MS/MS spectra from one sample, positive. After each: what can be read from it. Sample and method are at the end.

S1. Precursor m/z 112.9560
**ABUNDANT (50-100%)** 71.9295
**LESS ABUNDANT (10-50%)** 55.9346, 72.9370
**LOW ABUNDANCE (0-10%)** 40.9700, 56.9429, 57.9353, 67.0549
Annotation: Reads as inorganic or metal-containing ion. (p = 0.80).

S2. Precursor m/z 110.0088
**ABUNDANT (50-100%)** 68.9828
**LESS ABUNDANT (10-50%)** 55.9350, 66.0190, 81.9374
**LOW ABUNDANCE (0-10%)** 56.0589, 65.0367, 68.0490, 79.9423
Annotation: Reads as inorganic or metal-containing ion. (p = 0.80).

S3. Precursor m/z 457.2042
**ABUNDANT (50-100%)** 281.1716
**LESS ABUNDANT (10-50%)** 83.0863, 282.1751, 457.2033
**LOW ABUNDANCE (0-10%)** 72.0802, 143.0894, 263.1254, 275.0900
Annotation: Mass differences fit C6H8O6 to 281.1716. Fragments with one fitting formula: 83.0863 C6H11+.

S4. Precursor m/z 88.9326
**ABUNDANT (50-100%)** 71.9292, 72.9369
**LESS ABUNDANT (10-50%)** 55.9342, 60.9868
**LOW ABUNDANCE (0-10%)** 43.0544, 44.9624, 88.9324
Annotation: Reads as inorganic or metal-containing ion. (p = 0.80).

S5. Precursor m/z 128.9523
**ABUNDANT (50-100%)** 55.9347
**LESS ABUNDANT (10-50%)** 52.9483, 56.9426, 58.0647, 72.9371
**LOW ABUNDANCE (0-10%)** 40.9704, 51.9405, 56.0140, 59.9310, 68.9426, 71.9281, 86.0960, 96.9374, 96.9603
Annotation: Reads as inorganic or metal-containing ion. (p = 0.80).

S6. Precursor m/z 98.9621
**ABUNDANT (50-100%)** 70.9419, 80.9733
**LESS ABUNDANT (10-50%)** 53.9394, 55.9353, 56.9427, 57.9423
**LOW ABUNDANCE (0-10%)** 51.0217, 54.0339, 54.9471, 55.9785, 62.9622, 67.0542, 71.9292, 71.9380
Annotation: Reads as inorganic or metal-containing ion. (p = 0.80).

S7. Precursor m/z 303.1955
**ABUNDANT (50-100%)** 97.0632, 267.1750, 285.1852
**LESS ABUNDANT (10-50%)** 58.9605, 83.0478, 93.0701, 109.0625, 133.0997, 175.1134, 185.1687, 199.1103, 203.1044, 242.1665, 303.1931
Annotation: Composition C19H27O3+; not identified further.

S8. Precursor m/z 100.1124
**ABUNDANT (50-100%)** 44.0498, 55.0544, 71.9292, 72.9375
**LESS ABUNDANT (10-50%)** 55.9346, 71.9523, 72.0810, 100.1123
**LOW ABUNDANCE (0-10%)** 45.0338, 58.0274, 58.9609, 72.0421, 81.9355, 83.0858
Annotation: Likely formula C6H13N ([M+H]+, ion C6H14N+).

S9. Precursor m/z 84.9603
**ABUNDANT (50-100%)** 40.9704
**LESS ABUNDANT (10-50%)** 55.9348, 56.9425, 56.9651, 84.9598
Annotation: Reads as inorganic or metal-containing ion. (p = 0.80).

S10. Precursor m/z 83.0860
**ABUNDANT (50-100%)** 55.0541 [C4H7+ loss of C2H4]
**LESS ABUNDANT (10-50%)** 40.0191, 40.9707, 41.0397, 42.0342, 53.0394 [C4H5+ loss of C2H6], 53.9386, 54.9470
**LOW ABUNDANCE (0-10%)** 43.0553, 49.9878, 56.0495
Annotation: Tentative composition C6H11+. The call may need more than this one scan. (p = 0.79).

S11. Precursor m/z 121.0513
**ABUNDANT (50-100%)** 94.0399 [C4H4N3+ loss of HCN], 121.0506 [precursor]
**LESS ABUNDANT (10-50%)** 67.0295 [C3H3N2+ loss of C2H2N2]
**LOW ABUNDANCE (0-10%)** 43.0295, 52.0184 [C3H2N+ loss of C2H3N3], 55.0537, 60.9873, 65.0390, 77.0389, 79.0540, 104.0565
Annotation: [M+H]+ of C5H4N4, probably Purine, c1ncc2nc[nH]c2n1. (p = 0.85).
Structure candidates for C5H4N4 [M+H]+, most likely first: Purine, c1ncc2nc[nH]c2n1: 0.85; something else: 0.15

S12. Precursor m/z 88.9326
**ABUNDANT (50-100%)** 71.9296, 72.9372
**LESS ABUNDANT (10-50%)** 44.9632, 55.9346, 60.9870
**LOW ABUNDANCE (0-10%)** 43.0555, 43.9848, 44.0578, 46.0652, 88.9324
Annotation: Reads as inorganic or metal-containing ion. (p = 0.80).

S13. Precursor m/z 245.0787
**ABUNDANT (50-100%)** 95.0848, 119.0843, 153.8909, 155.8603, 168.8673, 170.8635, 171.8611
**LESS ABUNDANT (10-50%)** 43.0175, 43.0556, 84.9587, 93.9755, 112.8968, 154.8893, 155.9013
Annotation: Fragments with one fitting formula: 95.0848 C7H11+, 43.0175 C2H3O+.

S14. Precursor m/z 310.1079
**ABUNDANT (50-100%)** 119.0487 [C8H7O+], 250.0866 [C16H12NO2+ loss of C2H4O2], 292.0970 [C18H14NO3+ loss of H2O]
**LESS ABUNDANT (10-50%)** 103.0547 [C8H7+], 222.0911 [C15H12NO+ loss of C3H4O3], 310.1079 [precursor]
**LOW ABUNDANCE (0-10%)** 43.0179, 101.0237 [C4H5O3+], 117.0687, 120.0439, 179.0688, 210.0919 [C14H12NO+], 263.0358, 293.0978
Annotation: Tentatively O=C(O)CCc1nc(-c2ccc(O)cc2)c(-c2ccccc2)o1 (C18H15NO4, [M+H]+). (p = 0.53).
Structure candidates for C18H15NO4 [M+H]+, most likely first: O=C(O)CCc1nc(-c2ccc(O)cc2)c(-c2ccccc2)o1: 0.53; O=C(O)CCc1nc(-c2ccccc2)c(-c2ccc(O)cc2)o1: 0.11; something else: 0.36

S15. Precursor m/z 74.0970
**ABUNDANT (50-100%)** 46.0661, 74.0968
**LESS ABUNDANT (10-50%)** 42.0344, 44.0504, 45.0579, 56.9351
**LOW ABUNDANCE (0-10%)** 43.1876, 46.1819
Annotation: Composition C4H12N+; not identified further. A better scan would help confirm this.

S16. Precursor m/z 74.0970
**ABUNDANT (50-100%)** 46.0655 [C2H8N+ loss of C2H4]
**LESS ABUNDANT (10-50%)** 44.0499 [C2H6N+ loss of C2H6], 74.0966 [precursor]
**LOW ABUNDANCE (0-10%)** 44.0329, 45.0574, 46.1761, 46.5095
Annotation: Composition C4H12N+; not identified further. (p = 1.00).

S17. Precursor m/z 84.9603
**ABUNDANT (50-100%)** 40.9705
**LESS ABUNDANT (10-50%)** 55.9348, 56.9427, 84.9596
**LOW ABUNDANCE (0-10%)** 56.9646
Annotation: Reads as inorganic or metal-containing ion. (p = 0.80).

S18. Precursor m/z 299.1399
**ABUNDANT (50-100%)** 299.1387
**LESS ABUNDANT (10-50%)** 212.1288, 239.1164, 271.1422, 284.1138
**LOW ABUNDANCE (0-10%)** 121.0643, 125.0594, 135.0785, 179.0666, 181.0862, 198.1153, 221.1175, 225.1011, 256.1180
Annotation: Tentative composition C17H19N2O3+.

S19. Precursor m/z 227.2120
**ABUNDANT (50-100%)** 73.0395 [C2H5N2O+]
**LESS ABUNDANT (10-50%)** 43.0539 [C3H7+], 55.0540 [C4H7+], 57.0714, 61.0394, 67.0547 [C5H7+], 67.9351, 83.0857 [C6H11+], 107.0862 [C8H11+], 167.8583, 168.8619
**LOW ABUNDANCE (0-10%)** 53.0389 [C4H5+], 91.0534 [C7H7+], 124.9704
Annotation: Tentative composition C13H27N2O+. (p = 0.79).
Structure candidates for C13H26N2O [M+H]+, most likely first: 1,3-diazacyclopentadecan-2-one, O=C1NCCCCCCCCCCCCN1: 0.15; something else: 0.85

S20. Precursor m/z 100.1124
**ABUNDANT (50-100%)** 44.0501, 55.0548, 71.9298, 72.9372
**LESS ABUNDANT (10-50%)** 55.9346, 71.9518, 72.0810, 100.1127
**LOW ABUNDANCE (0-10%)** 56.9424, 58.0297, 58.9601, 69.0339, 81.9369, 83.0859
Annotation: Likely formula C6H13N ([M+H]+, ion C6H14N+). Much of the strong signal is not assigned to this ion.

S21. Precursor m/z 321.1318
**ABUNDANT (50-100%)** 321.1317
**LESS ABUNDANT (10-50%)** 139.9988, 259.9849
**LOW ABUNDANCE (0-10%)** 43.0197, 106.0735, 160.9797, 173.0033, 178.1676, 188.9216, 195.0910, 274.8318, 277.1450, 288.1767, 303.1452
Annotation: Unassigned.

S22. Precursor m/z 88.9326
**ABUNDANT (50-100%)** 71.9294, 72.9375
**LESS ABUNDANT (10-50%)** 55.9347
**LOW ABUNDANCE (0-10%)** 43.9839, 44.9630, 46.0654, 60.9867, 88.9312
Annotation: Reads as inorganic or metal-containing ion. (p = 0.80).

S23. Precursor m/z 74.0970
**ABUNDANT (50-100%)** 46.0651 [C2H8N+ loss of C2H4]
**LESS ABUNDANT (10-50%)** 44.0496 [C2H6N+ loss of C2H6], 56.9351, 74.0962 [precursor]
**LOW ABUNDANCE (0-10%)** 56.9635
Annotation: Tentative composition C4H12N+. (p = 0.50).

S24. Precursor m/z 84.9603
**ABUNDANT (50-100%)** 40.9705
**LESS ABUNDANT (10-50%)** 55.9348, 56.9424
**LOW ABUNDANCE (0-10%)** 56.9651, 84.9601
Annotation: Reads as inorganic or metal-containing ion. (p = 0.80).

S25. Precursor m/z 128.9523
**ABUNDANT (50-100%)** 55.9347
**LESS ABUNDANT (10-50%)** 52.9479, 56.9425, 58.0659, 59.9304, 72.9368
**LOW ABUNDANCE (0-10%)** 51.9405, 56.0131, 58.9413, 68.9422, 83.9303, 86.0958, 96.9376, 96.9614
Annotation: Reads as inorganic or metal-containing ion. (p = 0.80).

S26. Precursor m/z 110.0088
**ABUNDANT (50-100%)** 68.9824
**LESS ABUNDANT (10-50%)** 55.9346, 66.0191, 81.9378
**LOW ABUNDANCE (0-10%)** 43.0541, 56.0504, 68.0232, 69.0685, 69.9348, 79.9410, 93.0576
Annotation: Reads as inorganic or metal-containing ion. (p = 0.80).

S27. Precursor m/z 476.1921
**ABUNDANT (50-100%)** 300.1593 [C18H22NO3+]
**LESS ABUNDANT (10-50%)** 86.0963 [C5H12N+], 112.0753 [C6H10NO+], 215.0695 [C13H11O3+]
**LOW ABUNDANCE (0-10%)** 69.0692 [C5H9+], 84.0809 [C5H10N+], 119.0086, 164.1063 [C10H14NO+], 173.0606 [C11H9O2+], 187.0729, 197.0584, 282.2056, 301.1644, 476.1859 [precursor]
Annotation: Likely formula C24H29NO9 ([M+H]+, ion C24H30NO9+). (p = 0.84).

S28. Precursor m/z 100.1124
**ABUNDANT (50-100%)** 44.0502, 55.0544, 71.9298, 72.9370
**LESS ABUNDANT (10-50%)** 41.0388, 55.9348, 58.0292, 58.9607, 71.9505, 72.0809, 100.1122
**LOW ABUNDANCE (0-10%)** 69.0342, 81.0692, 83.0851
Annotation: Likely formula C6H13N ([M+H]+, ion C6H14N+). Much of the strong signal is not assigned to this ion.

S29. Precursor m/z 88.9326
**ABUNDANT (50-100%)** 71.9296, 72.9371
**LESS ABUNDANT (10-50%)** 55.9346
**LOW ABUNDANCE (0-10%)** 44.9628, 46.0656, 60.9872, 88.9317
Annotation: Reads as inorganic or metal-containing ion. (p = 0.80).

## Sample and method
Organism or sample type: Homo sapiens
Instrument: 6545 Q-TOF LC/MS
Run details: dose: 30 uL injection
Dataset: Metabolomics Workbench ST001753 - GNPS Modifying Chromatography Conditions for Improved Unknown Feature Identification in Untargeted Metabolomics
Keywords: GNPS
